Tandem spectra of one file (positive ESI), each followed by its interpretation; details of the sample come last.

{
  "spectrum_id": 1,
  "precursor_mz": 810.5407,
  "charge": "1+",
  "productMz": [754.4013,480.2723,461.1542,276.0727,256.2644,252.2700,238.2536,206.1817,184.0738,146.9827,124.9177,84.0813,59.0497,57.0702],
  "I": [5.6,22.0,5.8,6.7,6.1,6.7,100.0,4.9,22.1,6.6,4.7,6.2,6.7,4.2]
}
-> A weak lead: SHexCer 35:1;O3, C41H79NO12S, [M+H]+. RT 536 s.
Peaks:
57.0702 C4H9+
59.0497 C3H7O+
84.0813 C5H10N+
184.0738 C9H12O4+•
238.2536 C16H32N+
252.2700 C17H34N+
256.2644 C16H34NO+
276.0727 C10H14NO8+

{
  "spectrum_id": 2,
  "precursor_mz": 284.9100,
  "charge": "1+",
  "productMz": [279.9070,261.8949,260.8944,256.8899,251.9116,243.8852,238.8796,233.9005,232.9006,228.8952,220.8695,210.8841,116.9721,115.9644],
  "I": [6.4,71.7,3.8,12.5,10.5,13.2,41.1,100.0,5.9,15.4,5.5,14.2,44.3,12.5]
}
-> Likely inorganic or metal-containing ion. RT 552 s.

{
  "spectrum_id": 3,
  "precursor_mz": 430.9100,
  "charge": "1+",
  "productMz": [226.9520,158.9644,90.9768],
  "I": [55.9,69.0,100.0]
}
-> Likely inorganic or metal-containing ion. RT 707 s.

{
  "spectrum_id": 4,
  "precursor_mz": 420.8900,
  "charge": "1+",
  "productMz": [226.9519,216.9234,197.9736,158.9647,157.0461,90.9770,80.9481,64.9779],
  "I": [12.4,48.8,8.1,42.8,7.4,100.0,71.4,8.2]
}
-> Likely inorganic or metal-containing ion. RT 708 s.

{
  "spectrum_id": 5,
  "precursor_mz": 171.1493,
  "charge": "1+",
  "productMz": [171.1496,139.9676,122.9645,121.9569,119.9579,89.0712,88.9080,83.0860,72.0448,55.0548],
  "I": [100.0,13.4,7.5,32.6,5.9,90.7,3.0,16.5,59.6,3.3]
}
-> C9H19N2O+; most likely C9H18N2O as [M+H]+. No structure assigned. RT 559 s.
Peaks:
72.0448 C3H6NO+ (loss of C6H13N)
83.0860 C6H11+ (loss of C3H8N2O)
89.0712 C3H9N2O+ (loss of C6H10)
171.1496 C9H19N2O+ (precursor)
Possible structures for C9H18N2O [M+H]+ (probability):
0.24 3-Cyclohexyl-1,1-dimethylurea, CN(C)C(=O)NC1CCCCC1
0.76 other

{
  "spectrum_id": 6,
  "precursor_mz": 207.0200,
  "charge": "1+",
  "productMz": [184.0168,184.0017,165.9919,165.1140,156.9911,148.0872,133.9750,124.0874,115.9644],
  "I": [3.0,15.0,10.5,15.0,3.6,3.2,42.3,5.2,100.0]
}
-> No formula scored well. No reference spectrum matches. RT 702 s.

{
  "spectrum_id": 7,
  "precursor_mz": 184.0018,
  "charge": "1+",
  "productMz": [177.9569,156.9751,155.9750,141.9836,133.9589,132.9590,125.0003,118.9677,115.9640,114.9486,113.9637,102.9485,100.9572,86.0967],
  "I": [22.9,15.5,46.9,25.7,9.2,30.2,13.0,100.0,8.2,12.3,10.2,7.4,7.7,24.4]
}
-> Likely inorganic or metal-containing ion. RT 549 s.

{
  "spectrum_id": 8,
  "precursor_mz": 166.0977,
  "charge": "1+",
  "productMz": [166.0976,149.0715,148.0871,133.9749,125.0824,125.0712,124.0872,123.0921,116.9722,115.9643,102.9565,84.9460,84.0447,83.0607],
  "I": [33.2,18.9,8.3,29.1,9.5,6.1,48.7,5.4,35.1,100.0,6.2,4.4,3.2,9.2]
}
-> Ion formula C8H12N3O+; adduct and structure open. A better scan would help confirm this. Some main peaks are unassigned, so the spectrum may be mixed. RT 704 s.

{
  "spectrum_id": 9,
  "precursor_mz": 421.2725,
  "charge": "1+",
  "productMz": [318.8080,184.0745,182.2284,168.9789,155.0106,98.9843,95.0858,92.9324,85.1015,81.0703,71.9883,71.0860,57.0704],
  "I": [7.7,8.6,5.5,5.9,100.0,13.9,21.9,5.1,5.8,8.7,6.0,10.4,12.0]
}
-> Ion formula probably C21H42O6P+. RT 536 s.
Peaks:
57.0704 C4H9+
71.0860 C5H11+
81.0703 C6H9+
85.1015 C6H13+
95.0858 C7H11+
98.9843 H4O4P+
155.0106 C3H8O5P+
Possible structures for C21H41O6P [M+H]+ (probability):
0.41 CPA(18:0/0:0), CCCCCCCCCCCCCCCCCC(=O)OCC1COP(=O)(O)O1
0.59 other

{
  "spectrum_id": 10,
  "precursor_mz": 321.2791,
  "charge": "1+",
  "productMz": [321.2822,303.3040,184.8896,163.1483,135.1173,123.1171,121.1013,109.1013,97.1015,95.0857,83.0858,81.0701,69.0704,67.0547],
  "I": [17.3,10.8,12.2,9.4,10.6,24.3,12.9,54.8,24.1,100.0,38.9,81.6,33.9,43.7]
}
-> A weak lead: FA 20:2;O methyl ester, C21H38O3, [M+H-H2O]+. RT 540 s.
Peaks:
67.0547 C5H7+
69.0704 C5H9+
81.0701 C6H9+
83.0858 C6H11+
95.0857 C7H11+
97.1015 C7H13+
109.1013 C8H13+
121.1013 C9H13+
123.1171 C9H15+
135.1173 C10H15+
163.1483 C12H19+
321.2822 C21H37O2+ (precursor)

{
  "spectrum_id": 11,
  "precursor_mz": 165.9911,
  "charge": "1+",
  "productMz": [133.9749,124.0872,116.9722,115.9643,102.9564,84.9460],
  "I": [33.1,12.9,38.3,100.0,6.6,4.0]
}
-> Likely inorganic or metal-containing ion. RT 571 s.

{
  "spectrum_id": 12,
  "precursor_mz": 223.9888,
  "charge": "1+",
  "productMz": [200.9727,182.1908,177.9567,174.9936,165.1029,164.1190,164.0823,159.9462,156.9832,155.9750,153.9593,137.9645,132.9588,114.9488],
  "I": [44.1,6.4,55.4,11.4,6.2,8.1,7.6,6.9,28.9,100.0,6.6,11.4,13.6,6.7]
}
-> Likely inorganic or metal-containing ion. RT 707 s.

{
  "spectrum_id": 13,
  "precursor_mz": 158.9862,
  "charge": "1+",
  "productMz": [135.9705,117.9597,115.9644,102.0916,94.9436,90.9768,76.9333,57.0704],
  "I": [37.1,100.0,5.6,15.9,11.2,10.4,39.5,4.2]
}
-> Likely inorganic or metal-containing ion. RT 546 s.

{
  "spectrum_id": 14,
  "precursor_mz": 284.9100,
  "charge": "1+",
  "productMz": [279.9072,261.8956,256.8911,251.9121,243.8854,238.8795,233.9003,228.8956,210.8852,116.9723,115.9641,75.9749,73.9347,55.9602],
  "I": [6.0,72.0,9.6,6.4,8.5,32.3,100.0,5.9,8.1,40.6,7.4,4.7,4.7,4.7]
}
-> Likely inorganic or metal-containing ion. RT 645 s.

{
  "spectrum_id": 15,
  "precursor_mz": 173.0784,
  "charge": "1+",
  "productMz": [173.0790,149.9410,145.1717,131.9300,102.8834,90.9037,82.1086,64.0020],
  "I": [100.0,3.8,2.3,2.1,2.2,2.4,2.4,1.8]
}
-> Likely inorganic or metal-containing ion. A better scan would help confirm this. RT 704 s.

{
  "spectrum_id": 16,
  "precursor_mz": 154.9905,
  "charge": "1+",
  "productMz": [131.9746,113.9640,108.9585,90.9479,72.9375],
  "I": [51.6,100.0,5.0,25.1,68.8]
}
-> Likely inorganic or metal-containing ion. RT 556 s.

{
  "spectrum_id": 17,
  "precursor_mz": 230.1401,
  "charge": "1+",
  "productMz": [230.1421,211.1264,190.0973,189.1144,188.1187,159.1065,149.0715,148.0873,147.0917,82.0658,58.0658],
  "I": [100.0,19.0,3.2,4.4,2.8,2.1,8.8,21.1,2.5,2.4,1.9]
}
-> Low-mass fragments fit 148.0873 C8H10N3+, 147.0917 C9H11N2+, 82.0658 C5H8N+, 58.0658 C3H8N+. No formula scored well. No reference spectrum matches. RT 705 s.

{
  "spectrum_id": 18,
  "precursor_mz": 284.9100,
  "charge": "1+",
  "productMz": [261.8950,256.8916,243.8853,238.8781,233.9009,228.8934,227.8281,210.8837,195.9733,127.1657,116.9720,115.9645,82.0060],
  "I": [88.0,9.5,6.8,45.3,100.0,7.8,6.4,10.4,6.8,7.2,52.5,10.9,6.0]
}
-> Likely inorganic or metal-containing ion. RT 676 s.

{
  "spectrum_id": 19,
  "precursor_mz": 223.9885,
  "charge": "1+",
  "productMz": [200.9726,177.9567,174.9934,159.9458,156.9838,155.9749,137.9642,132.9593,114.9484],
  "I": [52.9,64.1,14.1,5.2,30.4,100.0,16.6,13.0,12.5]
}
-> Likely inorganic or metal-containing ion. RT 541 s.

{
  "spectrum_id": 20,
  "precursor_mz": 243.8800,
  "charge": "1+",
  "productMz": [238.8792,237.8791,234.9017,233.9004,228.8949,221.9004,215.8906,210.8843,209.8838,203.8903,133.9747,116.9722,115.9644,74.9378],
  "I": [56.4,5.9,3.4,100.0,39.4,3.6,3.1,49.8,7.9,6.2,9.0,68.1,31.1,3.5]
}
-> Likely inorganic or metal-containing ion. RT 541 s.

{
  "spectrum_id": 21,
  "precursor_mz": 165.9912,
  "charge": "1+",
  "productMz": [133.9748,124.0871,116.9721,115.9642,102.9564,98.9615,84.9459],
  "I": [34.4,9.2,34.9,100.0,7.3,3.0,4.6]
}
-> Likely inorganic or metal-containing ion. RT 541 s.

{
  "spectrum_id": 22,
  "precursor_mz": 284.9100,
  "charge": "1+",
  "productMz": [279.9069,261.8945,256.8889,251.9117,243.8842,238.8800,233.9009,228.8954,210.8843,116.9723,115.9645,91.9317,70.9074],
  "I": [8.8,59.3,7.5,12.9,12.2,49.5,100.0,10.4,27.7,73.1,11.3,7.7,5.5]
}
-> Likely inorganic or metal-containing ion. RT 584 s.

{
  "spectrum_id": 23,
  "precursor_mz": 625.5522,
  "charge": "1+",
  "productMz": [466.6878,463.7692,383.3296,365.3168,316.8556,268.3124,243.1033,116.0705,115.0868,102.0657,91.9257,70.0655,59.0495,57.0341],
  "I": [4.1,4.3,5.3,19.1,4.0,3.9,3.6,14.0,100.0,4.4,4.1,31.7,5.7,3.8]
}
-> C37H73N2O5+; most likely C37H72N2O5 as [M+H]+. No structure assigned. RT 538 s.
Peaks:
59.0495 C3H7O+
70.0655 C4H8N+
115.0868 C5H11N2O+
116.0705 C5H10NO2+
365.3168 C22H41N2O2+
Possible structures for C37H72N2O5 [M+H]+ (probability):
0.19 Ornithine-containing lipid, CC(C)CCCCCCCCCCCC(=O)OC(CCCCCCCCCCCC(C)C)CC(=O)NC(CCCN)C(=O)O
0.05 CCCCCCCCCCCCCCC(CC(=O)NC(CCCN)C(=O)O)OC(=O)CCCCCCCCCCCC(C)C (in silico)
0.76 other

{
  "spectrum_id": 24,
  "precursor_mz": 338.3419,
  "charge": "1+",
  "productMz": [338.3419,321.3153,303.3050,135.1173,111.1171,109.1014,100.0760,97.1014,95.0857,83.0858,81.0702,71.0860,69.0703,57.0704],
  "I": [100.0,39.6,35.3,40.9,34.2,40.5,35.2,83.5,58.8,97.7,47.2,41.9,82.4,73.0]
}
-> C22H44NO+; most likely C22H43NO as [M+H]+. No structure assigned. RT 540 s.
Peaks:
57.0704 C4H9+
69.0703 C5H9+
71.0860 C5H11+
81.0702 C6H9+
83.0858 C6H11+
95.0857 C7H11+
97.1014 C7H13+
100.0760 C5H10NO+
109.1014 C8H13+
111.1171 C8H15+
135.1173 C10H15+
303.3050 C22H39+ (loss of H2O + NH3)
321.3153 C22H41O+ (loss of NH3)
338.3419 C22H44NO+ (precursor)

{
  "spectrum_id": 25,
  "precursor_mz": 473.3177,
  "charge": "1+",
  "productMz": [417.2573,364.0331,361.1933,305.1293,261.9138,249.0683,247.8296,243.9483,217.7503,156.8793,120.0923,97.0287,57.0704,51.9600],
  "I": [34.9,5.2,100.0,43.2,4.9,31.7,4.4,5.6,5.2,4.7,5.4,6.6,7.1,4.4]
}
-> C29H46O3P+; most likely C29H45O3P as [M+H]+. No structure assigned. RT 543 s.
Peaks:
57.0704 C4H9+
249.0683 C13H14O3P+
361.1933 C21H30O3P+
417.2573 C25H38O3P+ (loss of C4H8)
Possible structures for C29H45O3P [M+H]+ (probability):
0.25 CC(C)(C)c1ccc(OP(C)(=O)Oc2ccc(C(C)(C)C)cc2C(C)(C)C)c(C(C)(C)C)c1
0.14 bis(2,4-ditert-butylphenyl) methyl phosphite, COP(Oc1ccc(C(C)(C)C)cc1C(C)(C)C)Oc1ccc(C(C)(C)C)cc1C(C)(C)C
0.11 Cc1cc(C(C)(C)C)c(OP(O)Oc2ccc(C(C)(C)C)cc2C(C)(C)C)c(C(C)(C)C)c1
0.50 other

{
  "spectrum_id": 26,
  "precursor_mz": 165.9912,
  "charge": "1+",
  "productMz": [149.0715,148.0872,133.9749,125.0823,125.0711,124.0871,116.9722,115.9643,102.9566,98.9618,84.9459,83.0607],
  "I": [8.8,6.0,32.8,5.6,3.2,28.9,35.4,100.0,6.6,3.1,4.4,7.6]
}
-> Likely inorganic or metal-containing ion. RT 703 s.

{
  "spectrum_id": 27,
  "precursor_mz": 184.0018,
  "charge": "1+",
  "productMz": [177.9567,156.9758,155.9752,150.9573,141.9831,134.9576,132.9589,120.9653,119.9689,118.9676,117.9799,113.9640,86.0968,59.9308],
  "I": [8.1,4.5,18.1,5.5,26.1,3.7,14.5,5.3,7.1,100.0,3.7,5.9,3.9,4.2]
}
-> Likely inorganic or metal-containing ion. RT 703 s.

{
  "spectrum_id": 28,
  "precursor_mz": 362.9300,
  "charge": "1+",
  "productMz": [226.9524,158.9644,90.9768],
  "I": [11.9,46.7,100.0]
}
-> Reads as salt cluster ion (C2H9O10SNa6+). RT 708 s.

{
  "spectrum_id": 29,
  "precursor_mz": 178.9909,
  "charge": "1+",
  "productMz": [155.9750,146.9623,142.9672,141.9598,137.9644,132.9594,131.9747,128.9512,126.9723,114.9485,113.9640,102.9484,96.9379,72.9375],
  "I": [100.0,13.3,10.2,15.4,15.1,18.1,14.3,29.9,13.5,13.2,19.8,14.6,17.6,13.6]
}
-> Likely inorganic or metal-containing ion. RT 553 s.

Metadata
Organism: Mus musculus
Instrument: Q Exactive
Material: colon
Method: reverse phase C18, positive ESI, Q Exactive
Extract: methanol-water (1:1)
Title: ABX 3D Mouse Plates 1-16
Tags: 3DMouse
Repository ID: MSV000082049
